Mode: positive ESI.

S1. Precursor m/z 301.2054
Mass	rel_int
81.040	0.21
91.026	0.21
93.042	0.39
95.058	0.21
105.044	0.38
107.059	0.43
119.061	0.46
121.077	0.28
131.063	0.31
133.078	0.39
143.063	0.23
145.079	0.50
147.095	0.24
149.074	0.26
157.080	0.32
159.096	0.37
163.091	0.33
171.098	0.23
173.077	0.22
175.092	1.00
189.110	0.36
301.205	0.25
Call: Formula: undetermined. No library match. RT 391 s.

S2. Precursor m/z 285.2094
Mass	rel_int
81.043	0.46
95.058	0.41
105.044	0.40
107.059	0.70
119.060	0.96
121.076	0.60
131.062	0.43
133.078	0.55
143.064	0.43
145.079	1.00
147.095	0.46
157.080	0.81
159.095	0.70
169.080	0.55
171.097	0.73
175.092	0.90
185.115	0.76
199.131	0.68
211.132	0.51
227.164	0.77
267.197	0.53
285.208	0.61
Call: Neutral losses: H2O to 267.197. Formula: undetermined. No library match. RT 542 s.

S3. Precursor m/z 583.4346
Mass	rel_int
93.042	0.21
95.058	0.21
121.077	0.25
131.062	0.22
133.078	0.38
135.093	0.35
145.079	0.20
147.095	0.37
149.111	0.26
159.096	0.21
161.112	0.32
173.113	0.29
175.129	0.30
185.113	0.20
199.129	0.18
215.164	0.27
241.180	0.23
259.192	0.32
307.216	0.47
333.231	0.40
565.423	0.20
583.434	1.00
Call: Neutral losses: H2O to 565.423. Formula: undetermined. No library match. RT 466 s.

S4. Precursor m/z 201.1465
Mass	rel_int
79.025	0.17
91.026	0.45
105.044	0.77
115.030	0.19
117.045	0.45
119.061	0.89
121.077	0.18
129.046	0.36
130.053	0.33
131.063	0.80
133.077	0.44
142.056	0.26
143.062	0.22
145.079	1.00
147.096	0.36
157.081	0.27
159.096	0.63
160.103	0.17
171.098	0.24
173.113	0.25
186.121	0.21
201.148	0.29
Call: Formula: undetermined. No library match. RT 415 s.

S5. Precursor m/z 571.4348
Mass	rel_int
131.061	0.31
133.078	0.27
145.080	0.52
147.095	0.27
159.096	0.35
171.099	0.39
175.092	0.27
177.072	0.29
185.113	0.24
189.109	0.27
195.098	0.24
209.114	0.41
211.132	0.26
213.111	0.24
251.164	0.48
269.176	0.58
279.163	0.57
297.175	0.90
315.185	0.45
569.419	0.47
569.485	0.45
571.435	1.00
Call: Formula: undetermined. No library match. RT 579 s.

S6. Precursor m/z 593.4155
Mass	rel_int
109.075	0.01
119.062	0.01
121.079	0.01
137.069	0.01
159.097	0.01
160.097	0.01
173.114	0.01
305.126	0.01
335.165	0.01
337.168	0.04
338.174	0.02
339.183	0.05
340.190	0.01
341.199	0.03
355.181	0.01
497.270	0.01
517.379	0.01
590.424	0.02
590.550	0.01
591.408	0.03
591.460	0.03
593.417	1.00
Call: Small ions: 160.097 C7H14NO3+. Formula: undetermined. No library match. RT 578 s.

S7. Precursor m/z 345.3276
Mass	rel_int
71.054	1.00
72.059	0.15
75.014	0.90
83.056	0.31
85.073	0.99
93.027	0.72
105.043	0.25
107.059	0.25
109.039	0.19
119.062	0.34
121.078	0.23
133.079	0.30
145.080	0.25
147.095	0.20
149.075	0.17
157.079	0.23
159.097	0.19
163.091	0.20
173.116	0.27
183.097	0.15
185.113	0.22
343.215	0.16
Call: Formula: undetermined. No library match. RT 450 s.

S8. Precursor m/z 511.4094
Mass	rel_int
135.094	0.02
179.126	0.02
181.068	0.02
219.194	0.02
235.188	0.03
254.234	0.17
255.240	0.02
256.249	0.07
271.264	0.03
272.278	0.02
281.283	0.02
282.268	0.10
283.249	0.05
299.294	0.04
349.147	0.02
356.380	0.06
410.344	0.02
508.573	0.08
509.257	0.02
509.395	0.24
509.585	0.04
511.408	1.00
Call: Formula: undetermined. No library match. RT 620 s.

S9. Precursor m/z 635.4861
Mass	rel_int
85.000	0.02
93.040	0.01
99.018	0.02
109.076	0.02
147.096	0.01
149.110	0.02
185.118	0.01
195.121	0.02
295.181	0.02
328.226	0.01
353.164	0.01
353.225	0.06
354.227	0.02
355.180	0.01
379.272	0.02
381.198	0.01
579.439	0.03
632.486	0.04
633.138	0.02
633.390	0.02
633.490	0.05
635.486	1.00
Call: Small ions: 109.076 C6H9N2+. Formula: undetermined. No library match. RT 620 s.

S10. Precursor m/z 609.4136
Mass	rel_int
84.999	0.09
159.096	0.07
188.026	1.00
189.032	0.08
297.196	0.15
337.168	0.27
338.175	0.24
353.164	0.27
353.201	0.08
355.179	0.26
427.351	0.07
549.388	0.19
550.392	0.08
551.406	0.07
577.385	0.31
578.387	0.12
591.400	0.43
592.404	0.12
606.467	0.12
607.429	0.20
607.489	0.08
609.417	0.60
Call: Neutral losses: CH4O to 577.385. Formula: undetermined. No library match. RT 584 s.

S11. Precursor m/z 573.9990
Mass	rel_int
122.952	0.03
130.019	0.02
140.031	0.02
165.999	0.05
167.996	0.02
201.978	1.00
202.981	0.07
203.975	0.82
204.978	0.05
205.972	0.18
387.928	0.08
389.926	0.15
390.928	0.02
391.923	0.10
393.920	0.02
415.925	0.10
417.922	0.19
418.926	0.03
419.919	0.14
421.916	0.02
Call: Likely inorganic or metal-containing ion. Confidence 0.80. RT 399 s.

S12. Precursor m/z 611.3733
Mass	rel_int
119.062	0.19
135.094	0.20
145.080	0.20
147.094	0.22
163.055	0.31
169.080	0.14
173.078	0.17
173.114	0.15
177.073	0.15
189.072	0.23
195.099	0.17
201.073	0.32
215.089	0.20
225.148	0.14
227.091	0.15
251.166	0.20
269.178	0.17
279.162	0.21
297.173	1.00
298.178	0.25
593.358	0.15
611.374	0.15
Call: Small ions: 163.055 C13H7+. Formula: undetermined. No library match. RT 431 s.

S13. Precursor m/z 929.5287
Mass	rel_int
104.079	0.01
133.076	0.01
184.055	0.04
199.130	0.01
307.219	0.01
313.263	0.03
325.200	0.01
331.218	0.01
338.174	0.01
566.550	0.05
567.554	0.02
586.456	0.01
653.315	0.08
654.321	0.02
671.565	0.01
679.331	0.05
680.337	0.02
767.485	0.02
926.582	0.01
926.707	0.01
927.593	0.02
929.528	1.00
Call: Formula: undetermined. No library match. RT 467 s.

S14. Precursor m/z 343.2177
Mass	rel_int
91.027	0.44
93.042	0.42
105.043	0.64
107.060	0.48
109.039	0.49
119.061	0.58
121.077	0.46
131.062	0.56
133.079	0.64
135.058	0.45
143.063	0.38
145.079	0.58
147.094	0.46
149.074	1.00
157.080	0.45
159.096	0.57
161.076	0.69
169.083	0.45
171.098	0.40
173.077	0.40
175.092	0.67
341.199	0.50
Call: Small ions: 119.061 C7H7N2+, 107.060 C6H7N2+. Formula: undetermined. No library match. RT 440 s.

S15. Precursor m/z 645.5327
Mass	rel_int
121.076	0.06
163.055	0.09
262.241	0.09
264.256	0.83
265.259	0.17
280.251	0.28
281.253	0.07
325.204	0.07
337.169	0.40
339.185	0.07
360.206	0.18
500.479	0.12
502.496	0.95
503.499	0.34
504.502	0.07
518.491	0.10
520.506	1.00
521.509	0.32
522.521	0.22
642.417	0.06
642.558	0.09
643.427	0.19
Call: Small ions: 163.055 C13H7+. Formula: undetermined. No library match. RT 439 s.

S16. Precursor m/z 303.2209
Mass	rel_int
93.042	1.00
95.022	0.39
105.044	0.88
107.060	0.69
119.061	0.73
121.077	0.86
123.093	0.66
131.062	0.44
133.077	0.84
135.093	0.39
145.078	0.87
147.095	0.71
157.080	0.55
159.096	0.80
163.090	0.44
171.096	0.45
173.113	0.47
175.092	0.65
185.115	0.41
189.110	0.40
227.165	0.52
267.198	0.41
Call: Formula: undetermined. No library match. RT 546 s.

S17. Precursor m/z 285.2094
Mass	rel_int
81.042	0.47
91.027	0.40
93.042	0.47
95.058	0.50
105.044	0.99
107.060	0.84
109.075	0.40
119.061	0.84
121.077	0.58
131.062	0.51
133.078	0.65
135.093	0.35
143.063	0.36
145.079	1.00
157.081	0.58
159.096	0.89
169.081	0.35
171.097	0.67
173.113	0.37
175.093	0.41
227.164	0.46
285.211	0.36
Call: Small ions: 119.061 C7H7N2+. Formula: undetermined. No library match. RT 456 s.

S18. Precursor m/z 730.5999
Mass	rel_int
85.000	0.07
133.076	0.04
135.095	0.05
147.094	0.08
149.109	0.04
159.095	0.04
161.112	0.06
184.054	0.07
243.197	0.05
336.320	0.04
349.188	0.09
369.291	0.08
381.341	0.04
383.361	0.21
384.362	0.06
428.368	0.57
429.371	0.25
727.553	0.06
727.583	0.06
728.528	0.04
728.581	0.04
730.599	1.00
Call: Formula: undetermined. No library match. RT 591 s.

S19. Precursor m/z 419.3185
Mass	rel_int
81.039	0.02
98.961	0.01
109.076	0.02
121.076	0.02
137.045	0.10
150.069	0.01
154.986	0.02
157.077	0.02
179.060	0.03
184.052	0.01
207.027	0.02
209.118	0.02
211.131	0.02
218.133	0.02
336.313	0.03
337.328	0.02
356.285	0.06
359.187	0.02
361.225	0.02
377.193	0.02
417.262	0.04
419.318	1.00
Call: Small ions: 109.076 C6H9N2+. Formula: undetermined. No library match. RT 393 s.

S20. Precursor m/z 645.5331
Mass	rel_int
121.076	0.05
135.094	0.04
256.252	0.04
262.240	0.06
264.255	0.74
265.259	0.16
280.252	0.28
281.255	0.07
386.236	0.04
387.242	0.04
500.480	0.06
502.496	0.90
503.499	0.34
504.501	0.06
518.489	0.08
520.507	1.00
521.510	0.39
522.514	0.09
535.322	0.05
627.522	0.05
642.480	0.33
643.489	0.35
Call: Ranked ion formulas (unconfirmed): C38H69N4O4+ 0.11. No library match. RT 603 s.

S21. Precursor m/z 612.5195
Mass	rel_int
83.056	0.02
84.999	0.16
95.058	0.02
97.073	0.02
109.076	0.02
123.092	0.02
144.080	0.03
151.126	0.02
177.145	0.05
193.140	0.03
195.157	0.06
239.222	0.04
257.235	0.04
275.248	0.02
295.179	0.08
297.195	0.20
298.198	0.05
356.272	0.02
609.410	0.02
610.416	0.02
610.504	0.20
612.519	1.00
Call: Small ions: 123.092 C7H11N2+, 109.076 C6H9N2+. Formula: undetermined. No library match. RT 540 s.

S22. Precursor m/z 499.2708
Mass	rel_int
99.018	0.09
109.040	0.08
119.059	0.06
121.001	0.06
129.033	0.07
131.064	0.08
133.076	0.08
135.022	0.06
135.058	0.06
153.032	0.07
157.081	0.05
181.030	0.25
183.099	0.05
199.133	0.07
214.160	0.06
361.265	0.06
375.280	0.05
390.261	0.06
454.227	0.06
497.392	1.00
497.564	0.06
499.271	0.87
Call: Small ions: 109.040 C5H5N2O+. Formula: undetermined. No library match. RT 568 s.

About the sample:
Species: Sarcophyton glaucum
MS platform: maXis
Extract: dichloromethane-methanol (1:1)
Method: C18 reverse phase, ESI positive, maXis
Genotype: clade D
Latitude and longitude as deposited: 7.83 N, 134.52 E
Material: soft coral tissue, dried
Title: Sarcophyton coral samples from Palau
